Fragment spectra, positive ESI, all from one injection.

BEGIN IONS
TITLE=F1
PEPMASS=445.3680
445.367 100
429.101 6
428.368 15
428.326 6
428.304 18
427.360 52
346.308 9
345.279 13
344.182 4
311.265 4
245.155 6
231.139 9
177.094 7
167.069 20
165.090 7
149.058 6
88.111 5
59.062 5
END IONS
Ion formula probably C29H49O3+. A better scan would help confirm this. It comes off at 3.7 min.

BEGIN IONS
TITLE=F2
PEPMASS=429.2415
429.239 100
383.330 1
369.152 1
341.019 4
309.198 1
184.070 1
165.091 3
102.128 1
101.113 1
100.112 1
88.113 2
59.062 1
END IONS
Reads as siloxane background ion. A better scan would help confirm this. Estimated probability 0.91. It comes off at 3.9 min.

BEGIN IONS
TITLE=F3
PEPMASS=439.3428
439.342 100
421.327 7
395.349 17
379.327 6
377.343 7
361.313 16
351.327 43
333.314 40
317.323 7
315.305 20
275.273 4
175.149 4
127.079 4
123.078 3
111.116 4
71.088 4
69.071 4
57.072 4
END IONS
Ion formula probably C26H47O5+. A better scan would help confirm this. Estimated probability 0.72. It comes off at 4.0 min.
Peak assignments: 439.342: C26H47O5+ (precursor) | 377.343: C25H45O2+ loss of CH2O3 | 351.327: C23H43O2+ loss of C3H4O3 | 333.314: C23H41O+ | 315.305: C23H39+ | 275.273: C20H35+ | 111.116: C8H15+
Chance of each structure for C26H46O5 [M+H]+: CCCCCCCCCCCCCCCCCC=C1CC(CO)(COC(C)=O)OC1=O (0.35) | other (0.65)

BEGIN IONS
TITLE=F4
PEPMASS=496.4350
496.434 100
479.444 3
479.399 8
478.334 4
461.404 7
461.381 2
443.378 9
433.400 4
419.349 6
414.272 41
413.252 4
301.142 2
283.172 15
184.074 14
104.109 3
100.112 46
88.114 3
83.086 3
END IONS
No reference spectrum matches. No formula scored well. By mass alone: 100.112 C6H14N+, 83.086 C6H11+. It comes off at 3.6 min.

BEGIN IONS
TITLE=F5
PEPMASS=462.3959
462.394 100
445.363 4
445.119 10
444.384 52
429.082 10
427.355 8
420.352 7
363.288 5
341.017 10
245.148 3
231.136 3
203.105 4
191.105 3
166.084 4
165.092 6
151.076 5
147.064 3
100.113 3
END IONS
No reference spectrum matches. Tentative formulas, best first: C29H52NO3+ (34% of fragment height). Top candidate: [M+H]+ of C29H51NO3. Under C29H52NO3+: peaks explained: 444.384 C29H50NO2+, 427.355 C29H47O2+, 363.288 C23H39O3+, 165.092 C10H13O2+, 100.113 C6H14N+. Neutral losses: H2O to 444.384. It comes off at 4.1 min.

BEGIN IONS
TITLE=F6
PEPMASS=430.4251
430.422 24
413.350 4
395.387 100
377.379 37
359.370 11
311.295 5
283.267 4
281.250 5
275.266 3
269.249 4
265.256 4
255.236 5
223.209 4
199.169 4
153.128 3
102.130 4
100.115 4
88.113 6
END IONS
Ion formula probably C26H56NO3+. A better scan would help confirm this. Estimated probability 0.77. It comes off at 3.7 min.
Peak assignments: 430.422: C26H56NO3+ (precursor) | 395.387: C26H51O2+ loss of H2O + NH3 | 377.379: C26H49O+ loss of 2 H2O + NH3 | 88.113: C5H14N+

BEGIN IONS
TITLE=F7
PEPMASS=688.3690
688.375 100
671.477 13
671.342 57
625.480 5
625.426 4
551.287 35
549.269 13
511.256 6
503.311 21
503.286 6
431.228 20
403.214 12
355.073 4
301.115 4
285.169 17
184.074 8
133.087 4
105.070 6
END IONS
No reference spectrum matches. Tentative formulas, best first: C37H54NO11+ (85% of fragment height). Neutral losses: NH3 to 671.342. By mass alone: 133.087 C6H13O3+, 105.070 C8H9+. It comes off at 3.6 min.

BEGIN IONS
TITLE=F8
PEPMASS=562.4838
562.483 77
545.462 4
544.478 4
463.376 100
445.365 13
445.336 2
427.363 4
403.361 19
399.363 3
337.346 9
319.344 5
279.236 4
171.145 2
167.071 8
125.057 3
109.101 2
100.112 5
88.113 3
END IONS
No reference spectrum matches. Tentative formulas, best first: C35H64NO4+ (60% of fragment height). Under C35H64NO4+: fragments: 463.376 C29H51O4+, 445.365 C29H49O3+, 337.346 C23H45O+, 167.071 C9H11O3+. It comes off at 3.6 min.

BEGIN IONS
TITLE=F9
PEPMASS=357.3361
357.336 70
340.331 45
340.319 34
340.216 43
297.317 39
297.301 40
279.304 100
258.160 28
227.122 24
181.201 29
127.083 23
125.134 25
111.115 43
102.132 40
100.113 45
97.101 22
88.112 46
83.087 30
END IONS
Ion formula probably C22H45O3+. It comes off at 3.7 min.

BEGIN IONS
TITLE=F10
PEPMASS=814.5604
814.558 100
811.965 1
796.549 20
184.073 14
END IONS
C44H81NO10P+; most likely C44H80NO10P as [M+H]+. No structure assigned. Likely class: Glycerophospholipids. Estimated probability 0.80. It comes off at 3.7 min.
Peak assignments: 814.558: C44H81NO10P+ (precursor) | 796.549: C44H79NO9P+ loss of H2O | 184.073: C5H15NO4P+

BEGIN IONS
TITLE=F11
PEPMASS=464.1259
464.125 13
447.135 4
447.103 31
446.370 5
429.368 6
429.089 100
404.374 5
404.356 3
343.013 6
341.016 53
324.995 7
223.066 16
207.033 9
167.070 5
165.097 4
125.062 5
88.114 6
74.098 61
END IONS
Reads as siloxane background ion. Estimated probability 0.95. It comes off at 3.6 min.

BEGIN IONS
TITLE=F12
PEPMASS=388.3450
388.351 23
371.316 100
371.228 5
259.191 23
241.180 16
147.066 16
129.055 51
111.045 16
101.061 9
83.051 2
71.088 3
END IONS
Likely Di(2-ethylhexyl) adipate, CCCCC(CC)COC(=O)CCCCC(=O)OCC(CC)CCCC (C22H42O4, [M+NH4]+). Likely class: Fatty Acyls. Estimated probability 0.85. It comes off at 4.2 min.
Peak assignments: 371.316: C22H43O4+ loss of NH3 | 259.191: C14H27O4+ | 147.066: C6H11O4+ | 129.055: C6H9O3+
Chance of each structure for C22H42O4 [M+NH4]+: Di(2-ethylhexyl) adipate, CCCCC(CC)COC(=O)CCCCC(=O)OCC(CC)CCCC (0.85) | Dioctyl adipate, CCCCCCCCOC(=O)CCCCC(=O)OCCCCCCCC (0.07) | other (0.08)

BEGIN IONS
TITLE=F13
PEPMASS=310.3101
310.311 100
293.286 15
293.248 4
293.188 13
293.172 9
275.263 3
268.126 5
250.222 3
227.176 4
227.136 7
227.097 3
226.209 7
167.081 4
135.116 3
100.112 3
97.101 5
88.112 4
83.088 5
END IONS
Ion formula probably C20H40NO+. It comes off at 3.6 min.

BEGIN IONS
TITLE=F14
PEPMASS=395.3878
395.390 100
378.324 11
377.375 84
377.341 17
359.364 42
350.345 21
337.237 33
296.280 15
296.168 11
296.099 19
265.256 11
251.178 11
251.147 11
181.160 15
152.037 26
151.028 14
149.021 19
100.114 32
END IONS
Ion formula probably C26H51O2+. It comes off at 3.7 min.

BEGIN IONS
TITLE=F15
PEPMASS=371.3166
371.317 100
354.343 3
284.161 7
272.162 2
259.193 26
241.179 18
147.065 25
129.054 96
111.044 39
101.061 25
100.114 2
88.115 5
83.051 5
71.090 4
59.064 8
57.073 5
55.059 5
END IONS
Composition C22H43O4+; not identified further. A better scan would help confirm this. Estimated probability 0.90. It comes off at 4.2 min.
Peak assignments: 371.317: C22H43O4+ (precursor) | 241.179: C14H25O3+ | 147.065: C6H11O4+ | 129.054: C6H9O3+ | 111.044: C6H7O2+

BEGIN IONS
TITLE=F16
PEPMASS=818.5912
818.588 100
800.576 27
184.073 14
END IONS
Ion formula probably C44H85NO10P+. Likely class: Glycerophospholipids. Estimated probability 0.58. It comes off at 4.2 min.
Peak assignments: 818.588: C44H85NO10P+ (precursor) | 800.576: C44H83NO9P+ loss of H2O | 184.073: C5H15NO4P+

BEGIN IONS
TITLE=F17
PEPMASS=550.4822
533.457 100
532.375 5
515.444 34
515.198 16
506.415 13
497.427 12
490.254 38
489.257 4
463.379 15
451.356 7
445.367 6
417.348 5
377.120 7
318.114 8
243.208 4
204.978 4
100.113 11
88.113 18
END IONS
C34H64NO4+; most likely C34H60O4 as [M+NH4]+. No structure assigned. Likely class: Fatty Acyls. A better scan would help confirm this. Estimated probability 0.87. It comes off at 3.6 min.
Peak assignments: 533.457: C34H61O4+ loss of NH3 | 515.444: C34H59O3+ loss of H2O + NH3 | 463.379: C29H51O4+ loss of C5H13N

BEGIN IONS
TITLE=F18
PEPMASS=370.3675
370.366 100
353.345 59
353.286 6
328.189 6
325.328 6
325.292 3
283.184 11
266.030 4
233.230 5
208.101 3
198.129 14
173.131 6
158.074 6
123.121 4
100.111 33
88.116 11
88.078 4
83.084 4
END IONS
Ion formula probably C23H48NO2+. A better scan would help confirm this. It comes off at 4.0 min.

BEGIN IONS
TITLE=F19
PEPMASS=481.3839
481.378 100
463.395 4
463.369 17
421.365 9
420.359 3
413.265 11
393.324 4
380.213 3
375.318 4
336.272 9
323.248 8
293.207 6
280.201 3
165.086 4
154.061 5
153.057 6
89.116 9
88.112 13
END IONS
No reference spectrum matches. No formula scored well. Neutral losses: C2H4O2 to 421.365. By mass alone: 88.112 C5H14N+. It comes off at 4.1 min.

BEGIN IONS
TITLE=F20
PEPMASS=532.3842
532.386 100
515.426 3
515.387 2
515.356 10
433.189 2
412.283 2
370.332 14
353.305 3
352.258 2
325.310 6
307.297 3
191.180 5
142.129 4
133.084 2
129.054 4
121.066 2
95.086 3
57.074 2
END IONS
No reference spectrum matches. No formula scored well. Neutral losses: C6H10O5 to 370.332. By mass alone: 95.086 C7H11+. It comes off at 4.2 min.

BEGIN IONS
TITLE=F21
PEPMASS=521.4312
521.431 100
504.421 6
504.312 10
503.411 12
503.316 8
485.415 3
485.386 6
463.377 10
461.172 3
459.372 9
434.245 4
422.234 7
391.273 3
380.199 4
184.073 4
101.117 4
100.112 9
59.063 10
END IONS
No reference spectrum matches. No formula scored well. By mass alone: 100.112 C6H14N+. It comes off at 3.6 min.

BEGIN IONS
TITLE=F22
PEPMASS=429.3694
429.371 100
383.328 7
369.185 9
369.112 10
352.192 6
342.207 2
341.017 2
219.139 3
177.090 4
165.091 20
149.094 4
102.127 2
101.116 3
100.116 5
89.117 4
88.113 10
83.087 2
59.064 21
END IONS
Ion formula probably C24H49N2O4+. This ion alone may not settle the call. It comes off at 4.2 min.

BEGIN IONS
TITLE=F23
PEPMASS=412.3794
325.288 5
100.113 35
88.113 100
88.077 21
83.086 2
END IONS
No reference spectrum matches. Tentative formulas, best first: C25H50NO3+ (86% of fragment height). Top candidate: [M+H]+ of C25H49NO3. Under C25H50NO3+: assigned ions: 100.113 C6H14N+, 88.113 C5H14N+, 88.077 C4H10NO+. It comes off at 4.0 min.

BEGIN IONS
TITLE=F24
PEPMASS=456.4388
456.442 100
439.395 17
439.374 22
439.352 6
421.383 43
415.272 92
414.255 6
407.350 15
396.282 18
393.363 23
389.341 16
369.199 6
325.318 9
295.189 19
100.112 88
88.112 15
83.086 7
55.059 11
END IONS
Ion formula probably C28H58NO3+. A better scan would help confirm this. It comes off at 3.7 min.

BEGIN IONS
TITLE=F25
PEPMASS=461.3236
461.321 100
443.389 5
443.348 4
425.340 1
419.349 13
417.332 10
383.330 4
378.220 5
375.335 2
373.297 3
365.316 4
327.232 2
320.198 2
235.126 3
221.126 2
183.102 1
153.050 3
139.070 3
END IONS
Composition C26H46NaO5+; not identified further. This ion alone may not settle the call. It comes off at 4.0 min.

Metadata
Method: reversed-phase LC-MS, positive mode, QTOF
Run type: pooled QC
Title: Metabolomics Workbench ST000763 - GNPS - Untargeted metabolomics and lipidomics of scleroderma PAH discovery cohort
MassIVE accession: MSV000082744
